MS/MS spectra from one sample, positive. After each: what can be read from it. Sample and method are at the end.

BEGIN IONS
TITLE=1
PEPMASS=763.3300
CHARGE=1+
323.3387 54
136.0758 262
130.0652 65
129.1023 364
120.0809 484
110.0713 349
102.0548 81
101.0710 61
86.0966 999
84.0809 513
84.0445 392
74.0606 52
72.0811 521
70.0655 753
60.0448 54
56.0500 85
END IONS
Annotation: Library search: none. No confident formula. Retention 283 s.

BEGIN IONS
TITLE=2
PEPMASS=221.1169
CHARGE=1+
203.1063 78 C13H15O2+ (loss of H2O)
184.1483 52
165.0546 328 C9H9O3+ (loss of C4H8)
156.9694 532
155.9746 71
147.0441 999 C9H7O2+ (loss of C4H10O)
138.9588 243
113.9634 78
70.8833 59
57.0704 395 C4H9+ (loss of C9H8O3)
END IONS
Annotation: Ion C13H17O3+, likely [M+H]+ of C13H16O3; structure open. Retention 358 s.
Candidates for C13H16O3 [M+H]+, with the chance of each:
3-[4-(2-methylpropoxy)phenyl]prop-2-enoic acid, CC(C)COc1ccc(C=CC(=O)O)cc1, p=0.14
3-(3-tert-butyl-4-hydroxyphenyl)prop-2-enoic acid, CC(C)(C)c1cc(C=CC(=O)O)ccc1O, p=0.10
2-methylpropyl (E)-3-(4-hydroxyphenyl)prop-2-enoate, CC(C)COC(=O)C=Cc1ccc(O)cc1 (in silico), p=0.04
3-(4-butoxyphenyl)prop-2-enoic acid, CCCCOc1ccc(C=CC(=O)O)cc1, p=0.04
none of these, p=0.68

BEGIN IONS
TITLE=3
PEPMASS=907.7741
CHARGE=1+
528.1578 73
444.7082 83
334.2090 90
333.2031 850 C18H30NaO4+
305.9806 396
293.2106 104 C18H29O3+
149.1331 81 C11H17+
135.1168 365 C10H15+
123.1171 83 C9H15+
121.1015 307 C9H13+
111.1169 95 C8H15+
109.1012 521 C8H13+
107.0858 261 C8H11+
104.1069 240
99.0806 91 C6H11O+
97.1013 322 C7H13+
95.0856 999 C7H11+
93.0700 394 C7H9+
86.0969 72
85.1012 147 C6H13+
83.0857 550 C6H11+
81.0700 812 C6H9+
79.0546 223 C6H7+
71.0860 455 C5H11+
69.0703 618 C5H9+
67.0547 585 C5H7+
57.0703 344 C4H9+
55.0548 310 C4H7+
END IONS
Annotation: Ion formula probably C57H104NaO6+. Retention 558 s.

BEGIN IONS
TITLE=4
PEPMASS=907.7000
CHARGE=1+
907.7028 94 C55H96NaO8+ precursor
615.4996 111
577.5154 101 C35H70NaO4+
491.3760 197 C30H51O5+
333.2040 856 C18H30NaO4+
293.2110 391 C18H29O3+
277.2167 313 C18H29O2+
163.1112 95 C11H15O+
151.1118 249 C10H15O+
135.1172 331 C10H15+
123.1170 232 C9H15+
121.1011 394 C9H13+
111.1171 95 C8H15+
109.1014 462 C8H13+
107.0856 194 C8H11+
99.0805 287 C6H11O+
97.1014 446 C7H13+
95.0857 878 C7H11+
93.0700 335 C7H9+
85.1014 190 C6H13+
83.0857 636 C6H11+
81.0701 999 C6H9+
79.0545 336 C6H7+
71.0859 634 C5H11+
69.0703 601 C5H9+
67.0546 619 C5H7+
57.0704 419 C4H9+
55.0548 302 C4H7+
END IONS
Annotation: Ion formula probably C55H96NaO8+. Retention 586 s.

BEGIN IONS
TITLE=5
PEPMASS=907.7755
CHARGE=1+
578.5225 187
577.5199 87
491.3699 197
333.2038 774 C18H30NaO4+
293.2118 343 C18H29O3+
277.2169 213 C18H29O2+
179.1435 83 C12H19O+
151.1116 186 C10H15O+
149.1328 114 C11H17+
135.1173 357 C10H15+
125.0962 105 C8H13O+
121.1014 247 C9H13+
109.1012 418 C8H13+
107.0858 242 C8H11+
105.0699 96 C8H9+
99.0806 250 C6H11O+
97.1013 397 C7H13+
95.0856 999 C7H11+
93.0700 330 C7H9+
85.1013 267 C6H13+
83.0857 476 C6H11+
81.0702 868 C6H9+
79.0546 278 C6H7+
71.0859 589 C5H11+
69.0702 589 C5H9+
67.0546 700 C5H7+
57.0705 516 C4H9+
55.0548 216 C4H7+
END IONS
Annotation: Ion formula probably C57H104NaO6+. Retention 588 s.

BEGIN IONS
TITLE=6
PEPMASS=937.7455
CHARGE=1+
937.7542 154 C57H102NaO8+ precursor
655.4947 206
515.6188 56
336.2221 73
335.2188 999 C18H32NaO4+
333.2047 247
263.1416 49
210.1539 41
125.0966 67 C8H13O+
121.1014 49 C9H13+
109.1016 204 C8H13+
107.0857 87 C8H11+
99.0810 72 C6H11O+
97.1017 240 C7H13+
95.0860 204 C7H11+
93.0702 91 C7H9+
83.0861 204 C6H11+
81.0703 304 C6H9+
79.0545 80 C6H7+
71.0860 156 C5H11+
69.0705 303 C5H9+
67.0547 323 C5H7+
57.0706 172 C4H9+
55.0549 94 C4H7+
END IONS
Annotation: Ion formula probably C57H102NaO8+. Retention 626 s.

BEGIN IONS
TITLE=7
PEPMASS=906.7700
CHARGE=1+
577.5225 202 C37H69O4+
294.2147 537
293.2108 999 C18H29O3+
277.2162 184 C18H29O2+
151.1122 89 C10H15O+
149.1327 89 C11H17+
147.1171 178 C11H15+
135.1173 178 C10H15+
133.1019 81 C10H13+
125.0963 85 C8H13O+
123.1172 104 C9H15+
121.1014 242 C9H13+
109.1015 403 C8H13+
107.0857 108 C8H11+
105.0699 104 C8H9+
99.0807 85 C6H11O+
97.1015 250 C7H13+
95.0856 569 C7H11+
93.0700 319 C7H9+
85.1016 185 C6H13+
83.0856 467 C6H11+
81.0702 671 C6H9+
79.0545 232 C6H7+
71.0860 509 C5H11+
69.0703 295 C5H9+
67.0547 459 C5H7+
57.0704 458 C4H9+
55.0549 239 C4H7+
END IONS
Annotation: Ion formula probably C55H104NO8+. Retention 661 s.

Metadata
Instrument: Q Exactive
Study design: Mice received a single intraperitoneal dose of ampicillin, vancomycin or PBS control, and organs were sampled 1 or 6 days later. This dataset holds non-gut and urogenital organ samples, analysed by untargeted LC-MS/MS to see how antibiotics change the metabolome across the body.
Run type: blank
Title: ABX 3D Mouse Plates 22-28
